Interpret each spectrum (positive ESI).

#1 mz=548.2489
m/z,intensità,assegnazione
57.0704,7,C4H9+
59.0497,9,C3H7O+
67.0546,9,C5H7+
81.0702,12,C6H9+
83.0857,11,C6H11+
89.0599,10,C4H9O2+
93.0701,11,C7H9+
95.0855,17,C7H11+
97.1012,11,C7H13+
99.0804,7,C6H11O+
104.1071,7,
105.0336,14,C7H5O+
107.0856,11,C8H11+
109.1013,6,C8H13+
121.1011,7,C9H13+
123.0804,7,C8H11O+
125.0962,21,C8H13O+
133.0859,9,C6H13O3+
149.0598,100,C9H9O2+
150.0630,9,
163.0756,25,C10H11O2+
184.0734,7,
189.1130,8,C9H17O4+
193.0861,14,C11H13O3+
227.1274,14,C12H19O4+
245.1383,7,C12H21O5+
492.4046,23,
493.4075,8,
-> Best ion formula, uncertain: C28H38NO10+. Estimated probability 0.57. tR 236 s.
Candidates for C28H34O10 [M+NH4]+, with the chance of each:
  0.30 bis[2-(2-benzoyloxyethoxy)ethyl] hexanedioate, O=C(CCCCC(=O)OCCOCCOC(=O)c1ccccc1)OCCOCCOC(=O)c1ccccc1
  0.70 none of these

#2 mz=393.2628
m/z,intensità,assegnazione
57.0704,3,C4H9+
69.0702,3,C5H9+
71.0859,5,C5H11+
81.0702,3,C6H9+
83.0857,3,C6H11+
85.0285,8,C4H5O2+
89.0598,6,
93.0700,3,C7H9+
95.0856,3,C7H11+
97.1014,3,C7H13+
99.0804,2,C6H11O+
105.0339,2,C7H5O+
107.0854,2,C8H11+
111.1167,2,C8H15+
123.0415,3,C5H8NaO2+
125.0959,2,C8H13O+
133.0859,3,
133.1009,2,C10H13+
149.0235,8,
149.0599,7,C9H9O2+
150.0267,4,
163.0755,2,C10H11O2+
165.0550,3,C9H9O3+
195.1233,3,C8H19O5+
233.0785,25,
335.2202,2,
353.1001,7,
393.2616,100,precursor
-> Best ion formula, uncertain: C21H38NaO5+. A better scan would help confirm this. Estimated probability 0.73. tR 237 s.

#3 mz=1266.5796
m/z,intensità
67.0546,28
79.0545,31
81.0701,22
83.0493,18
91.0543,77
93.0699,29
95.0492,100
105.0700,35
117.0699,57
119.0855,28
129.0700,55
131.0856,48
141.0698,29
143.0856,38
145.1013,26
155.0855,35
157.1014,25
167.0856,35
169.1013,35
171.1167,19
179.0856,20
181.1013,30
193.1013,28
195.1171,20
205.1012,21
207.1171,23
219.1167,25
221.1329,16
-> By mass alone: 171.1167 C13H15+, 169.1013 C13H13+, 157.1014 C12H13+, 155.0855 C12H11+, 145.1013 C11H13+, 143.0856 C11H11+, 141.0698 C11H9+, 131.0856 C10H11+, 129.0700 C10H9+, 119.0855 C9H11+, 117.0699 C9H9+, 105.0700 C8H9+, 93.0699 C7H9+, 91.0543 C7H7+, 81.0701 C6H9+, 79.0545 C6H7+, 67.0546 C5H7+. tR 238 s.

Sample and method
Organism: Homo sapiens
MS platform: Q Exactive
Sample: extract: ethanol-water (9:1); time: day 2; material: feces; method: C18 reverse phase, positive ESI, Q Exactive
Tags: SEED, untargeted metabolomics, fecal
Repository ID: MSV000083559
